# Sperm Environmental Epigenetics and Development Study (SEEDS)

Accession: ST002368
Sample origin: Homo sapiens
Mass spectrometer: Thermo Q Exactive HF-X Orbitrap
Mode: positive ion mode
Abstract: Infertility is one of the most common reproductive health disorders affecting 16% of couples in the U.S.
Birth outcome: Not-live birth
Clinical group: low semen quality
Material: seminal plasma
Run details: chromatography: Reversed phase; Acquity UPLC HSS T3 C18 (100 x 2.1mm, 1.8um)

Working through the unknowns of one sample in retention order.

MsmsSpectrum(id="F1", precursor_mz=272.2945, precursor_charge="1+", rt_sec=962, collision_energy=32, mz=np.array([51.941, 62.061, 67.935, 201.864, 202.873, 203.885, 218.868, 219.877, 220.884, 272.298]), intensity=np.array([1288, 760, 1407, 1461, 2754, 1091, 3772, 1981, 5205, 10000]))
Reads as inorganic or metal-containing ion. Estimated probability 0.80. The spectrum may be mixed.

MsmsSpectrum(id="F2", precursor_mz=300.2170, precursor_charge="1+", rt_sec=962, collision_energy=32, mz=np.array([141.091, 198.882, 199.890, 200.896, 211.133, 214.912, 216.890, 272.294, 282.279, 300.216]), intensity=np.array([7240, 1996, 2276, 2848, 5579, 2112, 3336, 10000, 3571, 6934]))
Ion formula probably C16H30NO4+. This spectrum alone may not be enough to confirm it. The spectrum may be mixed.

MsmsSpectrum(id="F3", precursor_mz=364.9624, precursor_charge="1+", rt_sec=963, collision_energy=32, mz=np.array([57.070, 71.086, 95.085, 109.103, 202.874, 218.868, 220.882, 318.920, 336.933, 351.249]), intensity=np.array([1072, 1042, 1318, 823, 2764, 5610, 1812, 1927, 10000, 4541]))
Reads as inorganic or metal-containing ion. A better scan would help confirm this. Estimated probability 0.78.

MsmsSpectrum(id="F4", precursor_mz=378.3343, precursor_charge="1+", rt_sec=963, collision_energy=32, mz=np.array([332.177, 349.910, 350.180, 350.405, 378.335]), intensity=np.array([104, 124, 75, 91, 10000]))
Ion formula probably C22H45NNaO2+. This ion alone may not settle the call.

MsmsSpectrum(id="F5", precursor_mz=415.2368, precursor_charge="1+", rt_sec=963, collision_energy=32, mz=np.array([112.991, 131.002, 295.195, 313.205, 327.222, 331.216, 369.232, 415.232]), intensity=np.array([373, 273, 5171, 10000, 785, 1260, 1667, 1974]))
Losses from the precursor: CH2O2 to 369.232. Candidate ion formulas, none certain: C19H35N4O4S+, score 0.20.

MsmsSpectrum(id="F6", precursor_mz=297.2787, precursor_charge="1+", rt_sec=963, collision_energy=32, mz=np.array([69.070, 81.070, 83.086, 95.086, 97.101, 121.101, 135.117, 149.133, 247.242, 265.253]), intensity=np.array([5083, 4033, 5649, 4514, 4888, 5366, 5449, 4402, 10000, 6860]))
Ion C19H37O2+, likely [M+H]+ of C19H36O2; structure open. Class: Fatty Acyls. Estimated probability 0.82.
Assigned peaks: m/z 69.070 C5H9+ | m/z 81.070 C6H9+ | m/z 83.086 C6H11+ | m/z 95.086 C7H11+ | m/z 97.101 C7H13+ | m/z 121.101 C9H13+ | m/z 135.117 C10H15+ | m/z 149.133 C11H17+ | m/z 247.242 C18H31+ (CH6O2 lost) | m/z 265.253 C18H33O+ (CH4O lost)

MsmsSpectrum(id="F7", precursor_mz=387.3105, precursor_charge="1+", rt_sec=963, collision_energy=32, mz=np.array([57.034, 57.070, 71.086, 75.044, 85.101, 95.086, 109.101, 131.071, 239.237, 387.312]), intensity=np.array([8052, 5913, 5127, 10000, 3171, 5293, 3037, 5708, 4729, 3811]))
Ion formula probably C22H43O5+. Estimated probability 0.68.
Assigned peaks: m/z 57.034 C3H5O+ | m/z 57.070 C4H9+ | m/z 71.086 C5H11+ | m/z 75.044 C3H7O2+ | m/z 85.101 C6H13+ | m/z 95.086 C7H11+ | m/z 109.101 C8H13+ | m/z 131.071 C6H11O3+ | m/z 239.237 C16H31O+ | m/z 387.312 C22H43O5+ precursor

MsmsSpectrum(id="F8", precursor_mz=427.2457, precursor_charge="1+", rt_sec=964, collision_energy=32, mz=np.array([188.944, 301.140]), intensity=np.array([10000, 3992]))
Ion formula C24H36NaO5+; adduct and structure open. A better scan would help confirm this. The spectrum may be mixed.

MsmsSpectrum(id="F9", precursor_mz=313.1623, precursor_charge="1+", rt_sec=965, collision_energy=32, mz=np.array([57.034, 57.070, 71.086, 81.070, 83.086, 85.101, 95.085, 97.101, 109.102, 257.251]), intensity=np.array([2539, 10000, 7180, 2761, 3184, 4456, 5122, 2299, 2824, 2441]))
Reads as siloxane background ion. A better scan would help confirm this. Estimated probability 0.93. The spectrum may be mixed.

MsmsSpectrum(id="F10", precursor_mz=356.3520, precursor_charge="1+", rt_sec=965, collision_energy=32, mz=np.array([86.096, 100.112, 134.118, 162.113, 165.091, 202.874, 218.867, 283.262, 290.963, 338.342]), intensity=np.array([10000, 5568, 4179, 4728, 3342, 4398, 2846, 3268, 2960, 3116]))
Ion formula probably C22H46NO2+. The spectrum may be mixed.

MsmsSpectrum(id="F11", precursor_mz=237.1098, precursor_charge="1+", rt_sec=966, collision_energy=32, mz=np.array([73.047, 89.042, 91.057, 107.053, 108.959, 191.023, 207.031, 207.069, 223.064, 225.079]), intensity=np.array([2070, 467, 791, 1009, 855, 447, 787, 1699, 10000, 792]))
Reads as siloxane background ion. Estimated probability 0.95. The spectrum may be mixed.

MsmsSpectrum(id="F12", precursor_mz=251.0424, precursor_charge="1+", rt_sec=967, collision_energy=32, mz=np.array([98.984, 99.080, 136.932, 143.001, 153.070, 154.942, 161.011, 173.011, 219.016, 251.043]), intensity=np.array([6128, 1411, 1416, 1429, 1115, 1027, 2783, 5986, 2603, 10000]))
Reads as metal adduct ion. Estimated probability 0.53. The spectrum may be mixed.

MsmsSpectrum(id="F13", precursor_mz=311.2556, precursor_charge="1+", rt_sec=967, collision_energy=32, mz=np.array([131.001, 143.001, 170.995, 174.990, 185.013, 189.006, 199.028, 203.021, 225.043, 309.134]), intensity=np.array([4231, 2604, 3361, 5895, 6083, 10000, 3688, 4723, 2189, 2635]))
Not annotated. The spectrum may be mixed.

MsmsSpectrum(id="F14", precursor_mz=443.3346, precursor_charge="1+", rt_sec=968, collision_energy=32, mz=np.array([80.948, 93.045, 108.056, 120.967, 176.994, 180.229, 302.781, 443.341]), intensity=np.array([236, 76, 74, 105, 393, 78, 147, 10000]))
Fragments with one fitting formula: 108.056 C5H6N3+, 93.045 C5H5N2+.

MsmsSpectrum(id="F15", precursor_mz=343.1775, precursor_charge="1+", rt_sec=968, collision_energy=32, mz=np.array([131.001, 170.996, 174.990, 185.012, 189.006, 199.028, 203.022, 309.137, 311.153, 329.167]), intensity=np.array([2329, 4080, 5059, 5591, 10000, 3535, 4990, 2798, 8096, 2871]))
No confident match or formula.

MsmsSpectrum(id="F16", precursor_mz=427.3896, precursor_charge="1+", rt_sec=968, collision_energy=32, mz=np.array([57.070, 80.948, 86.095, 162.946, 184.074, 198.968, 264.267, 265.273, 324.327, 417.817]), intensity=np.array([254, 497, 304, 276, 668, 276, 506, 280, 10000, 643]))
Ion formula probably C25H51N2O3+. Estimated probability 0.79.
Structure candidates for C25H50N2O3 [M+H]+, most likely first: carboxymethyl-dimethyl-[3-(octadecanoylamino)propyl]azanium, CCCCCCCCCCCCCCCCCC(=O)NCCC[N+](C)(C)CC(=O)[O-], p=34% | CC(C)CCCCCCCCCCCCCCC(=O)NCCC[N+](C)(C)CC(=O)[O-], p=7% | not listed, p=59%
Assigned peaks: m/z 324.327 C21H42NO+

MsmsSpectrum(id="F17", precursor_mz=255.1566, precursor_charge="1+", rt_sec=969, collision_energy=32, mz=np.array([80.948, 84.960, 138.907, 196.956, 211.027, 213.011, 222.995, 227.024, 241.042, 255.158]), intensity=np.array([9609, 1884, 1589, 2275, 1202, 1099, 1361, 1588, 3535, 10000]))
Not annotated. The spectrum may be mixed.

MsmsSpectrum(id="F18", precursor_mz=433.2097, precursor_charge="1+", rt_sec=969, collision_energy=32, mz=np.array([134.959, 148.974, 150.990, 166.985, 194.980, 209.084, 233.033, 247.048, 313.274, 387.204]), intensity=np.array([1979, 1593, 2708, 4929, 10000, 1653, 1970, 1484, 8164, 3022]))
Losses from the precursor: CH2O2 to 387.204.

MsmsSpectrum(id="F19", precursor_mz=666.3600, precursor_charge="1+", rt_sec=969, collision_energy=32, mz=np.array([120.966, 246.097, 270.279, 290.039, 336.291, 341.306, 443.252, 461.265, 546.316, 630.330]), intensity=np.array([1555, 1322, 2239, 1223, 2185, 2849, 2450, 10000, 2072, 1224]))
Ion formula probably C29H58NNaO12P+. Estimated probability 0.60.
Assigned peaks: m/z 246.097 C10H16NO6+ | m/z 270.279 C17H36NO+ | m/z 336.291 C21H38NO2+ | m/z 341.306 C21H41O3+ | m/z 461.265 C21H43NaO7P+ | m/z 546.316 C25H50NNaO8P+

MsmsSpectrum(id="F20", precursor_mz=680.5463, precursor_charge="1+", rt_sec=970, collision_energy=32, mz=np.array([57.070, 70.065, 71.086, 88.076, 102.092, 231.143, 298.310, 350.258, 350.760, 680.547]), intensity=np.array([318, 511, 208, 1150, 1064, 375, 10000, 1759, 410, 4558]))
Fragments with one fitting formula: 102.092 C5H12NO+, 88.076 C4H10NO+, 70.065 C4H8N+.

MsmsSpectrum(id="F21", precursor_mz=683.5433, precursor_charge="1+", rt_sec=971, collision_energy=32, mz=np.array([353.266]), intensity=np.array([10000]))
Ion formula probably C38H76NaO8+. A better scan would help confirm this. Estimated probability 0.80.
Assigned peaks: m/z 353.266 C19H38NaO4+

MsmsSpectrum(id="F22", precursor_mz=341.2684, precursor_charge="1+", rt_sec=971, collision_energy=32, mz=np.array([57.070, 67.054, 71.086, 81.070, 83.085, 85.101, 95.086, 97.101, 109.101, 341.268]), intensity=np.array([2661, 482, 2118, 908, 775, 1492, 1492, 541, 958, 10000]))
Ion formula probably C20H37O4+. This spectrum alone may not be enough to confirm it. Estimated probability 0.83.
Assigned peaks: m/z 57.070 C4H9+ | m/z 67.054 C5H7+ | m/z 71.086 C5H11+ | m/z 81.070 C6H9+ | m/z 83.085 C6H11+ | m/z 85.101 C6H13+ | m/z 95.086 C7H11+ | m/z 97.101 C7H13+ | m/z 109.101 C8H13+ | m/z 341.268 C20H37O4+ precursor

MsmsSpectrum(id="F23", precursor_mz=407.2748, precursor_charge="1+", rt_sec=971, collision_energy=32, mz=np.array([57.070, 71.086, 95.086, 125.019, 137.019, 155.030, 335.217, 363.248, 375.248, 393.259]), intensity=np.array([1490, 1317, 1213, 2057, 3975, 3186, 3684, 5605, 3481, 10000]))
Losses from the precursor: CH4O to 375.248. Fragments with one fitting formula: 95.086 C7H11+, 71.086 C5H11+, 57.070 C4H9+.

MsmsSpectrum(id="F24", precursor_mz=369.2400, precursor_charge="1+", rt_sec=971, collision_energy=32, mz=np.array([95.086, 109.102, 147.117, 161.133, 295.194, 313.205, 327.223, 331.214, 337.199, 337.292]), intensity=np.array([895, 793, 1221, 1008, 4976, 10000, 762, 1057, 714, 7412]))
Ion formula C22H34NaO3+; adduct and structure open. A better scan would help confirm this. Much of the strong signal is not assigned to this ion.

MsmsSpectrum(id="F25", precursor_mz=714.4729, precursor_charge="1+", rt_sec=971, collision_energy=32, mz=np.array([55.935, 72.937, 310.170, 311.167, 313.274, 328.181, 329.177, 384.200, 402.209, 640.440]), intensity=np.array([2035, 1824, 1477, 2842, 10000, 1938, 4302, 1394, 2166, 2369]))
Unknown.

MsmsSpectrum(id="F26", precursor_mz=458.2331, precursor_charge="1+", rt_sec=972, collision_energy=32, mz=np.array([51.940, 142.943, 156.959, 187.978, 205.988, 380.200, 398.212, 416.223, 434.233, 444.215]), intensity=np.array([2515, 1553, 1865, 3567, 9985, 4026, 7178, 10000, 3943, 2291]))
Losses from the precursor: C2H2O to 416.223, C2H4O2 to 398.212. Candidate ion formulas, none certain: C21H36N3O6S+, score 0.08.

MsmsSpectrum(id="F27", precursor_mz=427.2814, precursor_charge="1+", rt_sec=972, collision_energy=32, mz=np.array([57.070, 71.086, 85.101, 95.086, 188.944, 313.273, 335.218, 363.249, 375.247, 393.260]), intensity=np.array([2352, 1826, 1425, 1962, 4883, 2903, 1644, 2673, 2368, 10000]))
Ion formula C25H40NaO4+; adduct and structure open. This ion alone may not settle the call.

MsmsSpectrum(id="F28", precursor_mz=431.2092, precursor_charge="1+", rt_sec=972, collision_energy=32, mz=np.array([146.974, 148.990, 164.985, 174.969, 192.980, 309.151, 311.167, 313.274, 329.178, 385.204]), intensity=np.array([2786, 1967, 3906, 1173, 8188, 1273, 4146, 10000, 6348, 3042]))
Losses from the precursor: CH2O2 to 385.204.

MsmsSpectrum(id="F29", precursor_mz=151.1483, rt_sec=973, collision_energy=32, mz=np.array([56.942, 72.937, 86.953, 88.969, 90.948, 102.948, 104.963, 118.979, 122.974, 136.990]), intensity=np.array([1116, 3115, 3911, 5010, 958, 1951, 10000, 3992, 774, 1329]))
Ion formula probably C11H19+. This spectrum alone may not be enough to confirm it. Much of the strong signal is not assigned to this ion. The spectrum may be mixed.

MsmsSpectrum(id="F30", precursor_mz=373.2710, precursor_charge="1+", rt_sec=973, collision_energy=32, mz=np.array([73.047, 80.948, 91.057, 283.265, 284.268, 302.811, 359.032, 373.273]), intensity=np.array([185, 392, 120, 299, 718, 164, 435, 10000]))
Reads as siloxane background ion. Estimated probability 0.95.

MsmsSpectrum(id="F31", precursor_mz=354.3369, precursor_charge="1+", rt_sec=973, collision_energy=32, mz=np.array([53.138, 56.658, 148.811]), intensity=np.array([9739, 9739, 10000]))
Ion formula probably C22H44NO2+. This ion alone may not settle the call. The spectrum may be mixed.

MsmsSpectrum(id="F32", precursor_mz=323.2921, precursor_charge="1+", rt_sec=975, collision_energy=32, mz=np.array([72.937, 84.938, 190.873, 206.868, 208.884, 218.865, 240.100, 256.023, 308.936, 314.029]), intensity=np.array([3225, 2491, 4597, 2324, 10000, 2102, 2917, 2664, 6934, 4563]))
Unknown. The spectrum may be mixed.

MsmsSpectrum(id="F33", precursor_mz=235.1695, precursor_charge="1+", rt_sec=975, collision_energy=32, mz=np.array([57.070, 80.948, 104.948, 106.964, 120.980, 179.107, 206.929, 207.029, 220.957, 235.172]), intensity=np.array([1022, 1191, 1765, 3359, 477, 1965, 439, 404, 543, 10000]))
Losses from the precursor: C4H8 to 179.107. Fragments with one fitting formula: 57.070 C4H9+. The spectrum may be mixed.

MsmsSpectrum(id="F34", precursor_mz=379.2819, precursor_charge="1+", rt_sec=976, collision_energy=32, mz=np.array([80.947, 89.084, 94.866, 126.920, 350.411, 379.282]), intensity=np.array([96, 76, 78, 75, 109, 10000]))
Ion formula C21H40NaO4+; adduct and structure open. This ion alone may not settle the call.
